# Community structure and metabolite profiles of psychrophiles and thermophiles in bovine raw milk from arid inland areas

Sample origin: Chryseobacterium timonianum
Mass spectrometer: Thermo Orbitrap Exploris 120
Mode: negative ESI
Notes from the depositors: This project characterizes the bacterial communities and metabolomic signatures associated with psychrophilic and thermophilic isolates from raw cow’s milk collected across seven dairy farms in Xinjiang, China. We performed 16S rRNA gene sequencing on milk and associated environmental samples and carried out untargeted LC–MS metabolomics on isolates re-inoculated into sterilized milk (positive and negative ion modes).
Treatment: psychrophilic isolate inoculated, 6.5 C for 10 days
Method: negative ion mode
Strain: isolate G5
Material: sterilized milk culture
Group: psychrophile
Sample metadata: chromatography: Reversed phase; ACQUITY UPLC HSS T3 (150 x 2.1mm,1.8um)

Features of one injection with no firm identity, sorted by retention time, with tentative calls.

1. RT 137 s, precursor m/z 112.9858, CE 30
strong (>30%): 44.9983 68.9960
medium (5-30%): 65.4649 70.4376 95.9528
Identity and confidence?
Composition C2F3O2-; not identified further. Much of the strong signal is not assigned to this ion.

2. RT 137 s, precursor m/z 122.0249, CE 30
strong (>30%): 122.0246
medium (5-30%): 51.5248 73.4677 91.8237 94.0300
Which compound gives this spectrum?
Composition C6H4NO2-; not identified further. This scan alone may not settle the call.

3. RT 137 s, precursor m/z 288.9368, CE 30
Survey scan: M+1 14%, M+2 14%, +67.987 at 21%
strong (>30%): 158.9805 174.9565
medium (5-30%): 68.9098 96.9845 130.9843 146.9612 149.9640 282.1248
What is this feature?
Reads as inorganic or metal-containing ion.

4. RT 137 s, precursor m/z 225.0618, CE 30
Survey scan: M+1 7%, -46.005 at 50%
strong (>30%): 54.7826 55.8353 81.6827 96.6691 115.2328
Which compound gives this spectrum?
Composition C7H13O8-; not identified further. This scan alone may not settle the call. Much of the strong signal is not assigned to this ion.

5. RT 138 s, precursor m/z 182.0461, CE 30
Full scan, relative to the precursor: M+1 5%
strong (>30%): 51.9584 102.1228 138.0566 [C7H8NO2-] 182.0462 [C8H8NO4- precursor]
medium (5-30%): 49.9138
Annotation?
C8H8NO4-; most likely C8H9NO4 as [M-H]-. No structure assigned.
Ranked candidates for C8H9NO4 [M-H]-: Dihydroxyphenylglycine, NC(C(=O)O)c1cc(O)cc(O)c1 0.30; other 0.70

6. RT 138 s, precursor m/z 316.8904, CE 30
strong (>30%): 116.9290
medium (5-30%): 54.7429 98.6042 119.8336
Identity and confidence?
Reads as inorganic or metal-containing ion. This scan alone may not settle the call.

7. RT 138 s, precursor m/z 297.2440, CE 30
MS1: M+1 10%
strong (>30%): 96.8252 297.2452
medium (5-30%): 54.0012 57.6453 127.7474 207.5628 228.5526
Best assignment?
Composition C18H33O3-; not identified further. This scan alone may not settle the call. Much of the strong signal is not assigned to this ion.

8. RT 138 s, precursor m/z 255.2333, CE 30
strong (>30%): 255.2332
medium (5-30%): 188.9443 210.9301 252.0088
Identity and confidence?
Ion formula probably C16H31O2-. The spectrum may be mixed.

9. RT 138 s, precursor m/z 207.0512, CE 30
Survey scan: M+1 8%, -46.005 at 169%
strong (>30%): 47.3849 55.8741 73.0299 [C3H5O2-] 73.9059 90.2042 161.0461 [C6H9O5-]
Annotation?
Composition C7H11O7-; not identified further.

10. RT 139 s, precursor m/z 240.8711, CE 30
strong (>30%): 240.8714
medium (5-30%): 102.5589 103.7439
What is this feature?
Reads as inorganic or metal-containing ion. This scan alone may not settle the call.

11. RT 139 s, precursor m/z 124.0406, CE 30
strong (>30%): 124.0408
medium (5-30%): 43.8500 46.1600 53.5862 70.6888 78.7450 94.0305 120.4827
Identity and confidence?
Composition C6H6NO2-; not identified further. This scan alone may not settle the call.

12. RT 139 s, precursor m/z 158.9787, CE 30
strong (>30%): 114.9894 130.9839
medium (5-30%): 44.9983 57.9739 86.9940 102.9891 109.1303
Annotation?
Probably not a sample metabolite as such: magnesium adduct ion, MgC3H3O6-.

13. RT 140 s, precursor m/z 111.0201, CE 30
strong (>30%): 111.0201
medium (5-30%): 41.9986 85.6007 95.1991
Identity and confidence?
Composition C4H3N2O2-; not identified further. This scan alone may not settle the call.

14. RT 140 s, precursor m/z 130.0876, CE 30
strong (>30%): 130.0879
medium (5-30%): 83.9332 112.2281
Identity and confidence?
Composition C6H12NO2-; not identified further. This scan alone may not settle the call.

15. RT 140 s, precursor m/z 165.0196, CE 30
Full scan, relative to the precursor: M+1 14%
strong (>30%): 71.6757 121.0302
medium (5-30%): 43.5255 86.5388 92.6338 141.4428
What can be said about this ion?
Composition C8H5O4-; not identified further. This scan alone may not settle the call. Much of the strong signal is not assigned to this ion.

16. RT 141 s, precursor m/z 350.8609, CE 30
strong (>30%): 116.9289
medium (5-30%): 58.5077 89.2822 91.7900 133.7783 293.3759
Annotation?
Reads as inorganic or metal-containing ion. This scan alone may not settle the call.

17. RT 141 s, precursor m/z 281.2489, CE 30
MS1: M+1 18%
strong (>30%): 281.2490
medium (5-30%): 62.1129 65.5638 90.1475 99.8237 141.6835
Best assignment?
Composition C18H33O2-; not identified further. This scan alone may not settle the call.

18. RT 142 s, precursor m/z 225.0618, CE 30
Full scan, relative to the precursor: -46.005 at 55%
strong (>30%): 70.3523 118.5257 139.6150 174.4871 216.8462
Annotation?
Composition C7H13O8-; not identified further. This scan alone may not settle the call. Much of the strong signal is not assigned to this ion.

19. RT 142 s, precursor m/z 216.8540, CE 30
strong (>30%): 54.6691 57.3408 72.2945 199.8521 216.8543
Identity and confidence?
Reads as inorganic or metal-containing ion. This scan alone may not settle the call.
